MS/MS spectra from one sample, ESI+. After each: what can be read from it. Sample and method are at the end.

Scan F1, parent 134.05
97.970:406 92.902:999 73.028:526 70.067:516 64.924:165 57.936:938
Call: Reads as inorganic or metal-containing ion. This scan alone may not settle the call. Elutes at 9.8 min.

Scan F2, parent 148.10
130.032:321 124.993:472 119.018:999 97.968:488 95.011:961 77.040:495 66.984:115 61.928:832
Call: Reads as inorganic or metal-containing ion. This scan alone may not settle the call. Elutes at 9.8 min.

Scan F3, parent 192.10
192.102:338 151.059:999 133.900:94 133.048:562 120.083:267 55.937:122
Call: Reads as inorganic or metal-containing ion. This scan alone may not settle the call. Elutes at 9.8 min.

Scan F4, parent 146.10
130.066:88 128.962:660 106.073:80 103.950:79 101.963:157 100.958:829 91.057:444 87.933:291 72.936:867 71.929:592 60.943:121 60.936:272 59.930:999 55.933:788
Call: Reads as inorganic or metal-containing ion. Elutes at 9.8 min.

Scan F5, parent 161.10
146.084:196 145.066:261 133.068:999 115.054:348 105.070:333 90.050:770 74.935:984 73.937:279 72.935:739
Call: Reads as inorganic or metal-containing ion. This scan alone may not settle the call. Elutes at 9.8 min.

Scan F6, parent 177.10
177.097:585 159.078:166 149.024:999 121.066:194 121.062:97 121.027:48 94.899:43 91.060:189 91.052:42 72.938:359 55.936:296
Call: Reads as inorganic or metal-containing ion. This scan alone may not settle the call. Elutes at 9.8 min.

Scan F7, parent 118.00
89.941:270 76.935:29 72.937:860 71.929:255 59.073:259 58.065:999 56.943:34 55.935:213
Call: Reads as inorganic or metal-containing ion. Elutes at 9.8 min.

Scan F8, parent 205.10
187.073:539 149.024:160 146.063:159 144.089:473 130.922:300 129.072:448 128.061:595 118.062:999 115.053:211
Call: Reads as inorganic or metal-containing ion. This scan alone may not settle the call. Elutes at 9.8 min.

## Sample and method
Sample origin: Mus musculus
MS platform: ABI Sciex 5600 TripleTOF
Treatment: none (chow diet)
Genotype: Ahr heterozygous (Ahr+/-)
Material: serum
Sample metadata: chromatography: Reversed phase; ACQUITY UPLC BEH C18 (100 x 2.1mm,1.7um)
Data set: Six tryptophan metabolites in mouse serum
